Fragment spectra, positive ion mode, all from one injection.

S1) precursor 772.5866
756.5311 4
755.5358 8
451.2720 5
434.2668 4
433.2607 15
429.2992 4 C20H46O7P+
415.2476 10
400.2927 17
399.2873 100
360.2968 7
359.2953 31 C24H39O2+
263.2004 4 C17H27O2+
209.1565 4
195.1393 4 C12H19O2+
163.1456 7
155.0669 4
149.1296 5
135.1102 4
ID: A weak lead: PA 40:3, C43H79O8P, [M+NH4]+. Observed at 8.2 min.

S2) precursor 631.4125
331.2274 13 C21H31O3+
304.2361 8
299.1935 8
291.2317 58 C19H31O2+
248.2120 11
247.2058 100 C17H27O+
209.1122 13
175.0964 21 C8H15O4+
165.0933 15
147.0806 23 C10H11O+
147.0629 19
135.0799 15 C9H11O+
133.0867 11 C6H13O3+
131.0694 9 C6H11O3+
121.0625 16
109.1007 12 C8H13+
103.0373 79 C4H7O3+
88.0476 8
ID: Tentative composition C33H59O11+. A better scan would help confirm this. Observed at 8.5 min.

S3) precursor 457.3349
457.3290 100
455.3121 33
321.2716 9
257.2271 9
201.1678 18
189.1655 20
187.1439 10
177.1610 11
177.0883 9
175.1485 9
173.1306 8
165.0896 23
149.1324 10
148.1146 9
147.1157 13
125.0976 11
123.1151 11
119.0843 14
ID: Tentative composition C29H45O4+. A better scan would help confirm this. Observed at 7.6 min.

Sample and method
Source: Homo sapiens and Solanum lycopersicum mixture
Acquired on: maXis
Run details: material: mixture of human serum (NIST SRM 1950), human fecal extracts and tomato seedling extract; serum percent: 0; extract: 70/30 methanol/water, SPE Oasis HLB
Data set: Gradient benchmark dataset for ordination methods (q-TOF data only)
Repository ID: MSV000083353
